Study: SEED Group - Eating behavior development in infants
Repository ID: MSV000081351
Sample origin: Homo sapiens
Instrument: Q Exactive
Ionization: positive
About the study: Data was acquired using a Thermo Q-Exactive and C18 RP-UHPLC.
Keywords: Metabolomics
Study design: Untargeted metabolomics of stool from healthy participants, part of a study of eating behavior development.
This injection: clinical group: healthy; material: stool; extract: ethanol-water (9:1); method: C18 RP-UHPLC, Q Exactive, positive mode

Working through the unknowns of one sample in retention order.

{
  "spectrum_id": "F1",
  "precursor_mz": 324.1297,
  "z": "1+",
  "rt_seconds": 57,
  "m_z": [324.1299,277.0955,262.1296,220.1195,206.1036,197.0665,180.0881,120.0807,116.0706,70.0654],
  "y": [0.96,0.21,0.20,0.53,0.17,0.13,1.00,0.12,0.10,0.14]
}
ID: By mass alone: 120.0807 C8H10N+, 116.0706 C5H10NO2+, 70.0654 C4H8N+. Tentative formulas, best first: C13H26NO4S2+ (score 0.11, explains 67%).

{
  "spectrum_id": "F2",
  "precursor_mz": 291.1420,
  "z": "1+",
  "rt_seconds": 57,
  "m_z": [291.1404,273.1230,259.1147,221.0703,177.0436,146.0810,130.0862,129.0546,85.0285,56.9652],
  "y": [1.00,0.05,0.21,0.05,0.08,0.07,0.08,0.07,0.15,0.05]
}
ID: By mass alone: 146.0810 C6H12NO3+, 129.0546 C6H9O3+, 85.0285 C4H5O2+.

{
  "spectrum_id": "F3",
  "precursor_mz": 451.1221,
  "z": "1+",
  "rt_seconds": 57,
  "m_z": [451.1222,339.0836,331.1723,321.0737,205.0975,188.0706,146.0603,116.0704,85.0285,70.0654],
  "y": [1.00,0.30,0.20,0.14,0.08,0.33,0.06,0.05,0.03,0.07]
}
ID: By mass alone: 116.0704 C5H10NO2+, 85.0285 C4H5O2+, 70.0654 C4H8N+.

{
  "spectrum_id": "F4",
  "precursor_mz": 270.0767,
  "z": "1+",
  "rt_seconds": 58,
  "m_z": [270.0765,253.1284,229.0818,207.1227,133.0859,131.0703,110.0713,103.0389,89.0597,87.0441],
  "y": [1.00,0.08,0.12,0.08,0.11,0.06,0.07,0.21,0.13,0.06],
  "assignment": ["precursor","","","","","C6H11O3+","","C4H7O3+","C4H9O2+","C4H7O2+"]
}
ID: Ion C10H17NNaO4S+, likely [M+Na]+ of C10H17NO4S; structure open. Another ion of the same compound would help confirm this. Estimated probability 0.74.

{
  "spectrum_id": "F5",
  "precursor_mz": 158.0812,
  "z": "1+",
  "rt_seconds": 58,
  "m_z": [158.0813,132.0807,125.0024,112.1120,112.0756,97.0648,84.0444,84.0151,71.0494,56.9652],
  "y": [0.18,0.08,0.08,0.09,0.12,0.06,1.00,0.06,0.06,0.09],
  "assignment": ["precursor","","","","C6H10NO+ (loss of CH2O2)","C6H9O+ (loss of CH3NO2)","C4H6NO+ (loss of C3H6O2)","","C4H7O+ (loss of C3H5NO2)",""]
}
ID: Ion C7H12NO3+, likely [M+H]+ of C7H11NO3; structure open. Estimated probability 0.82.
Chance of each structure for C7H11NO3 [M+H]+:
ethyl (2R)-5-hydroxy-3,4-dihydro-2H-pyrrole-2-carboxylate, CCOC(=O)C1CCC(=O)N1: 0.14
none of these: 0.86

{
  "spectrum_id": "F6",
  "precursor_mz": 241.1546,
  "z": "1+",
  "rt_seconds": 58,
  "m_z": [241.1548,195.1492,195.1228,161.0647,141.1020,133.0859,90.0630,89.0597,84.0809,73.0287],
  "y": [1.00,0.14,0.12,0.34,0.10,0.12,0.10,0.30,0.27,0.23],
  "assignment": ["precursor","C11H19N2O+ (loss of CH2O2)","","","C7H13N2O+","","","","C5H10N+","C3H5O2+"]
}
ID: Tentative composition C12H21N2O3+. Estimated probability 0.76.

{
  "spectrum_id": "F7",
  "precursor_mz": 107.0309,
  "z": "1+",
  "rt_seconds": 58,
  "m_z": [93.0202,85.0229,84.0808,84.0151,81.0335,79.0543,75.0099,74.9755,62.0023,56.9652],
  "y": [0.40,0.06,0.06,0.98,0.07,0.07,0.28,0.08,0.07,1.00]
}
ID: Unassigned.

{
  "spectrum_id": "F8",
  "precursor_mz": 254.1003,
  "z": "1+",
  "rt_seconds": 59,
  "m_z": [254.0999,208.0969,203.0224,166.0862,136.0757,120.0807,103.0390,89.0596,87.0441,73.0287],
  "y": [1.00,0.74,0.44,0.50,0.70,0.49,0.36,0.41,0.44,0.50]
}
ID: By mass alone: 103.0390 C4H7O3+, 89.0596 C4H9O2+, 87.0441 C4H7O2+, 73.0287 C3H5O2+.

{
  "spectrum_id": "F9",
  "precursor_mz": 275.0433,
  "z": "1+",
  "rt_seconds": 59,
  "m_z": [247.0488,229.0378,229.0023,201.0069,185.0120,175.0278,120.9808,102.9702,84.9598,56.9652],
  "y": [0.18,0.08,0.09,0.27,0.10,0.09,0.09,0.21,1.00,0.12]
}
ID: Likely calcium adduct ion: CaC9H15O7+. Estimated probability 0.76.

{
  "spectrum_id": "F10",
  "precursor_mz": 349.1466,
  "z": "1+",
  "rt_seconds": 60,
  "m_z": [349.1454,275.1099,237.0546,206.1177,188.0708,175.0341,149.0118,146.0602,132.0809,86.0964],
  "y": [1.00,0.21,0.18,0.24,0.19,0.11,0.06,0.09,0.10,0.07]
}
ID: By mass alone: 132.0809 C9H10N+, 86.0964 C5H12N+.

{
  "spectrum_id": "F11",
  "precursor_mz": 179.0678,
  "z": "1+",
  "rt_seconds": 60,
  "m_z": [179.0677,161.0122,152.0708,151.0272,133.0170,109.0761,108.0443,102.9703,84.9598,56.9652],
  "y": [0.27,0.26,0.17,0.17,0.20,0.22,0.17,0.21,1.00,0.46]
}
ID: Tentative composition C8H12NaO3+. Another ion of the same compound would help confirm this. Some main peaks are unassigned, so the spectrum may be mixed.

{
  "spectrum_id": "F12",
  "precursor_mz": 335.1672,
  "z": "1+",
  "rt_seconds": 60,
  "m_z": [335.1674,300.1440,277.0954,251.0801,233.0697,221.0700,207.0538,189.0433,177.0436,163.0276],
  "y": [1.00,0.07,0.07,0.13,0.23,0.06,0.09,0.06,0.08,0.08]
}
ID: Unassigned.

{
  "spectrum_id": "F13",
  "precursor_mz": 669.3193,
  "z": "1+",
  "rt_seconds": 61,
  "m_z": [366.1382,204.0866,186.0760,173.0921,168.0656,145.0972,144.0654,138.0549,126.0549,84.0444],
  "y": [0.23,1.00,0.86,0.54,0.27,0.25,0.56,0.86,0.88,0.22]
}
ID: By mass alone: 168.0656 C8H10NO3+, 145.0972 C6H13N2O2+, 144.0654 C6H10NO3+, 84.0444 C4H6NO+.

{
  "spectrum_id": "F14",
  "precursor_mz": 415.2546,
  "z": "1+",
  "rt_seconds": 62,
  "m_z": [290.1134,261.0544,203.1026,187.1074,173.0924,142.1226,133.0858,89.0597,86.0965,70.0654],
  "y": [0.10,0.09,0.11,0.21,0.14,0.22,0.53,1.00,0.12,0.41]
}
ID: By mass alone: 89.0597 C4H9O2+, 86.0965 C5H12N+, 70.0654 C4H8N+. Tentative formulas, best first: C19H35N4O6+ (score 0.10, explains 83%).

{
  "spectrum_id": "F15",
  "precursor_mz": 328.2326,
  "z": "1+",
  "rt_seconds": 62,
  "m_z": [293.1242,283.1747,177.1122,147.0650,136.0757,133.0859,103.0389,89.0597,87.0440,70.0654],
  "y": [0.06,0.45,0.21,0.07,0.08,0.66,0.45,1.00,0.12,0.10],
  "assignment": ["","C12H27O7+ (loss of C2H7N)","C8H17O4+","C6H11O4+","","","C4H7O3+","C4H9O2+","C4H7O2+",""]
}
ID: Ion C14H34NO7+, likely [M+NH4]+ of C14H30O7; structure open. Class: Organooxygen compounds. Estimated probability 0.86.
Chance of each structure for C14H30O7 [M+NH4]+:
CCOCCOCCOCCOCCOCCOCCO: 0.38
CCC(O)COCCOCCOCCOCCOCCO: 0.04
none of these: 0.58
